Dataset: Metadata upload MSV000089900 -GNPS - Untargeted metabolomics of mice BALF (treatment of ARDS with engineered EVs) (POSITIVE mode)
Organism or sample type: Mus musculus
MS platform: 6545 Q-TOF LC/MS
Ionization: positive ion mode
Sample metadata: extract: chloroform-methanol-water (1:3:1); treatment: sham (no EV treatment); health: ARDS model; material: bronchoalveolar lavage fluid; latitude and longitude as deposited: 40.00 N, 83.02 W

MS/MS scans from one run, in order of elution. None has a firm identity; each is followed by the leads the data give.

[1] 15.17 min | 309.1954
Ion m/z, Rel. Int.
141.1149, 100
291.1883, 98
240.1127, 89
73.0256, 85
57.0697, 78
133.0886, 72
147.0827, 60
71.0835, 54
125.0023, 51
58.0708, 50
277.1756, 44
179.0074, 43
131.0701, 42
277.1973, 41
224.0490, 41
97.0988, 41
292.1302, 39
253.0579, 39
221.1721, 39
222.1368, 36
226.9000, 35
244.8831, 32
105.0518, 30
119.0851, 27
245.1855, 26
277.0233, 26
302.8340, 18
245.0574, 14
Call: No confident match or formula.

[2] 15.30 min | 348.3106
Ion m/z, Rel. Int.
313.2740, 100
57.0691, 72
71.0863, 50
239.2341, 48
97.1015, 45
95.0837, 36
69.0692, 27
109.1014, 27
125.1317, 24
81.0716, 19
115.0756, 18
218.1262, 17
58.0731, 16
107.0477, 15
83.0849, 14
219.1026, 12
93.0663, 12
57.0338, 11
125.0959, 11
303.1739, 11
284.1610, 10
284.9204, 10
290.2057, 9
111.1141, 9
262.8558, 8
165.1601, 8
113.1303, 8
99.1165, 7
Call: C19H42NO4+; most likely C19H38O4 as [M+NH4]+. No structure assigned. (p = 0.99).
Peaks:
  m/z 57.0338 C3H5O+
  m/z 57.0691 C4H9+
  m/z 69.0692 C5H9+
  m/z 71.0863 C5H11+
  m/z 83.0849 C6H11+
  m/z 97.1015 C7H13+
  m/z 99.1165 C7H15+
  m/z 107.0477 C7H7O+
  m/z 109.1014 C8H13+
  m/z 115.0756 C6H11O2+
  m/z 125.0959 C8H13O+
  m/z 125.1317 C9H17+
  m/z 313.2740 C19H37O3+ loss of H2O + NH3

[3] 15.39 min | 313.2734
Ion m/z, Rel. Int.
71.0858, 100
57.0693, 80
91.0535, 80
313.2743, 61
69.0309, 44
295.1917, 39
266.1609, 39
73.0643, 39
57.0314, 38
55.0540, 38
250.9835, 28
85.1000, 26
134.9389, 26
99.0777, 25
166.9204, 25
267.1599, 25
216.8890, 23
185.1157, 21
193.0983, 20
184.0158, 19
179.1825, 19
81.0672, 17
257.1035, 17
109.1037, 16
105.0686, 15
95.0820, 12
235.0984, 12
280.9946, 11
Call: A weak lead: MG 16:0, C19H38O4, [M+H-H2O]+.

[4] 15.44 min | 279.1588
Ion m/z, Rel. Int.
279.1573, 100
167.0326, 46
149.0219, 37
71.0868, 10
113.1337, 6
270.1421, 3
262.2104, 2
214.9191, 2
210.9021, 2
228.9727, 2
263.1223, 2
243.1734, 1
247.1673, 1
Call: C16H23O4+; most likely C16H22O4 as [M+H]+. No structure assigned. This scan alone may not settle the call. (p = 0.88).
Peaks:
  m/z 149.0219 C8H5O3+ loss of C8H18O
  m/z 167.0326 C8H7O4+ loss of C8H16
  m/z 279.1573 C16H23O4+ precursor
Ranked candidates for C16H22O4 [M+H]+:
  Octyl hydrogen phthalate, CCCCCCCCOC(=O)c1ccccc1C(=O)O, p=22%
  Diisobutyl phthalate, CC(C)COC(=O)c1ccccc1C(=O)OCC(C)C, p=11%
  Dibutyl phthalate, CCCCOC(=O)c1ccccc1C(=O)OCCCC, p=9%
  1-O-ethyl 2-O-hexyl benzene-1,2-dicarboxylate, CCCCCCOC(=O)c1ccccc1C(=O)OCC (in silico), p=3%
  none of these, p=55%

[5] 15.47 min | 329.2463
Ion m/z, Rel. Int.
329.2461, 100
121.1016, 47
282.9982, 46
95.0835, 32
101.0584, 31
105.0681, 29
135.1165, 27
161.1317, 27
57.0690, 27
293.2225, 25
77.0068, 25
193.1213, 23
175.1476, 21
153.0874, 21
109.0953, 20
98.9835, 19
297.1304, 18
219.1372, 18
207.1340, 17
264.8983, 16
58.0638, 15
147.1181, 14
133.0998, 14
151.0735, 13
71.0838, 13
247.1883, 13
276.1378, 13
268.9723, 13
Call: Best ion formula, uncertain: C22H33O2+. Much of the strong signal is not assigned to this ion.

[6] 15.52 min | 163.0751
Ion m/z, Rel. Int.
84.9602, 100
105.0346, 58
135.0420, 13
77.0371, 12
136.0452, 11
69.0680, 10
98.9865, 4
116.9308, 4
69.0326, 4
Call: Best ion formula, uncertain: C10H11O2+. May be an in-source fragment. Much of the strong signal is not assigned to this ion.

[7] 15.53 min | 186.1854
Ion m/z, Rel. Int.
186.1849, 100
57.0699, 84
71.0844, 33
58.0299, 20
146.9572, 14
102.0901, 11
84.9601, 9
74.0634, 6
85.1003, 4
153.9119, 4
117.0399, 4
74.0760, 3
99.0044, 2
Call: C11H24NO+; most likely C11H23NO as [M+H]+. No structure assigned. This scan alone may not settle the call. (p = 0.80).
Peaks:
  m/z 57.0699 C4H9+ loss of C7H15NO
  m/z 71.0844 C5H11+ loss of C6H13NO
  m/z 85.1003 C6H13+ loss of C5H11NO
  m/z 102.0901 C5H12NO+ loss of C6H12
  m/z 186.1849 C11H24NO+ precursor

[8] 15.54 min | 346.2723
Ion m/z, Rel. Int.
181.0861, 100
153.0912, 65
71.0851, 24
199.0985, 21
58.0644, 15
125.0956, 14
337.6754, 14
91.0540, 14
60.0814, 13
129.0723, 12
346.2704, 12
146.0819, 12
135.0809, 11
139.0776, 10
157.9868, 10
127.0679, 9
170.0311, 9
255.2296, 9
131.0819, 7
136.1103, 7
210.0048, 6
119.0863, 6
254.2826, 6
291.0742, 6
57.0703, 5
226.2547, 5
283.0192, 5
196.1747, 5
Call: Best ion formula, uncertain: C22H36NO2+.

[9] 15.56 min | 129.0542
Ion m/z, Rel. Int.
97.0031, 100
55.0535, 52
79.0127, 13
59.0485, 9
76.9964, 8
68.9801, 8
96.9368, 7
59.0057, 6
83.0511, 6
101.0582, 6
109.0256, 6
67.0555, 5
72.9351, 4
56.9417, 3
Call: Composition C6H9O3+; not identified further. May be an in-source fragment. Much of the strong signal is not assigned to this ion.

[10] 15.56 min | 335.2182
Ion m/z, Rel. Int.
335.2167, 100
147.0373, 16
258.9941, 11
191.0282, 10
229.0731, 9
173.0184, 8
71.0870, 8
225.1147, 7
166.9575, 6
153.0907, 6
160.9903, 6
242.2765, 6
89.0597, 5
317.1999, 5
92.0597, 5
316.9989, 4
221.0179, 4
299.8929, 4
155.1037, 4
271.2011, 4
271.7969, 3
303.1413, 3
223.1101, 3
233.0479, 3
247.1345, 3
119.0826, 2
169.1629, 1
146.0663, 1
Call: Mass differences fit CH2O2 + H2O to 271.2011.

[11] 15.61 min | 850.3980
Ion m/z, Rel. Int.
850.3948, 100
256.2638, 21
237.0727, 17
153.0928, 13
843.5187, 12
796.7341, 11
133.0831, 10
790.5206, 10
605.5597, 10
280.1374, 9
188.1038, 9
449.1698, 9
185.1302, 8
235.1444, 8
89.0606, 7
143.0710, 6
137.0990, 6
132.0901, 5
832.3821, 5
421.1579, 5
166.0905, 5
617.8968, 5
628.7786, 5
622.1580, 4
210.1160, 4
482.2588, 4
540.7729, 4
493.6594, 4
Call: Mass differences fit H2O to 832.3821.

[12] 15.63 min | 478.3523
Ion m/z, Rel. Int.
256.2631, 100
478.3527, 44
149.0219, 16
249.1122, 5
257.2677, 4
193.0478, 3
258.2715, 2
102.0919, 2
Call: Ranked ion formulas (unconfirmed): C28H48NO5+, score 0.83. If right, neutral C28H47NO5, [M+H]+. Assuming C28H48NO5+: main product ions: 256.2631 C16H34NO+, 249.1122 C14H17O4+, 149.0219 C8H5O3+.

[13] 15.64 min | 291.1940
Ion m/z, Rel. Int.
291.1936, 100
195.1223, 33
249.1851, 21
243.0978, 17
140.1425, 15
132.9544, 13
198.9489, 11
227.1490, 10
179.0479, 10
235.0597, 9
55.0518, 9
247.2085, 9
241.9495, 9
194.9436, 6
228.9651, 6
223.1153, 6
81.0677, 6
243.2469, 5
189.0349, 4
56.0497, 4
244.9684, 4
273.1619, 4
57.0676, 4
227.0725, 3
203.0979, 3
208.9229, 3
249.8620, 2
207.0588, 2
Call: Best ion formula, uncertain: C18H27O3+. This scan alone may not settle the call.

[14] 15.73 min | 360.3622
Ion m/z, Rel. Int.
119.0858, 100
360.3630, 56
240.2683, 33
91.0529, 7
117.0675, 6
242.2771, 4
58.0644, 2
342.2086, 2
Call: Tentatively (4-ethylphenyl)methyl-dimethyl-tetradecylazanium, CCCCCCCCCCCCCC[N+](C)(C)Cc1ccc(CC)cc1 or a related isomer (C25H46N, [M]+). Class: Benzene and substituted derivatives. (p = 0.62).
Peaks:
  m/z 91.0529 C7H7+
  m/z 119.0858 C9H11+
  m/z 240.2683 C16H34N+ loss of C9H12
  m/z 360.3630 C25H46N+ precursor
Ranked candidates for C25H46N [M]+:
  (4-ethylphenyl)methyl-dimethyl-tetradecylazanium, CCCCCCCCCCCCCC[N+](C)(C)Cc1ccc(CC)cc1, p=62%
  none of these, p=38%

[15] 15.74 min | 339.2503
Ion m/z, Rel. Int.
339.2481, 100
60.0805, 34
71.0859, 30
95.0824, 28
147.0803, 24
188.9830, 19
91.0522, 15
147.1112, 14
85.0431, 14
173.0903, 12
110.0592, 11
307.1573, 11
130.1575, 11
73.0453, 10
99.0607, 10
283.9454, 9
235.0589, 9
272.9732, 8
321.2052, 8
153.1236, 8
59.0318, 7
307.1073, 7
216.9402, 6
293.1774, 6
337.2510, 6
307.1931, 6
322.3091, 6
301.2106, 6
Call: Unassigned.

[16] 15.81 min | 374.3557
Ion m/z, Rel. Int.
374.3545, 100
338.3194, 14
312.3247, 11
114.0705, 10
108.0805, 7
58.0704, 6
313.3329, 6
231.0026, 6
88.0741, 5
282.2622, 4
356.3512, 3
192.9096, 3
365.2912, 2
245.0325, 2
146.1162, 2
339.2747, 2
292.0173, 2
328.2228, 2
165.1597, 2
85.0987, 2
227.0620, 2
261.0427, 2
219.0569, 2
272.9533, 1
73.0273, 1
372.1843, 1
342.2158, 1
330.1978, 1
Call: Unknown.

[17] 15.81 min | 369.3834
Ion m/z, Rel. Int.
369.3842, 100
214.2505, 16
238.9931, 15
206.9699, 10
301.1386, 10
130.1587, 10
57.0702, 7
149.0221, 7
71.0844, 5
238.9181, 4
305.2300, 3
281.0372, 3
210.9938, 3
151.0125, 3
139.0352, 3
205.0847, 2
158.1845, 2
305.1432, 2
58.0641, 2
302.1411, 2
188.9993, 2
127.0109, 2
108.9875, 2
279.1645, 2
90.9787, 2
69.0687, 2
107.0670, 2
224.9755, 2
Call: Best ion formula, uncertain: C23H49N2O+.

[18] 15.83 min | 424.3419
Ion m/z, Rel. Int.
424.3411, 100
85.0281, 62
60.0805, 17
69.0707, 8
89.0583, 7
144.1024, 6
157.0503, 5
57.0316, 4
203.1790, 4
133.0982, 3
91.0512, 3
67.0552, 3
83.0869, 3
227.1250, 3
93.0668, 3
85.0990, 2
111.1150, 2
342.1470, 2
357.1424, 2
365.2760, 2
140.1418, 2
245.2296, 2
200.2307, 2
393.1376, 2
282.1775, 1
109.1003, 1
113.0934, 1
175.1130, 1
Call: Composition C25H46NO4+; not identified further. This scan alone may not settle the call. (p = 0.96).
Peaks:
  m/z 60.0805 C3H10N+
  m/z 85.0281 C4H5O2+
  m/z 144.1024 C7H14NO2+
  m/z 203.1790 C15H23+
  m/z 424.3411 C25H46NO4+ precursor

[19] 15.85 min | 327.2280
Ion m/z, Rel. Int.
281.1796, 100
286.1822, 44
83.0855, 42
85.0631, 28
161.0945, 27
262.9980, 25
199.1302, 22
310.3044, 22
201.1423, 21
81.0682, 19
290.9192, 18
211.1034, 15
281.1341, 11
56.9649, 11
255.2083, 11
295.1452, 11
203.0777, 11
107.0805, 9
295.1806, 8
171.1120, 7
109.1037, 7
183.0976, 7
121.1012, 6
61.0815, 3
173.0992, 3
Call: Composition C20H32NaO2+; not identified further. Another ion of the same compound would help confirm this.
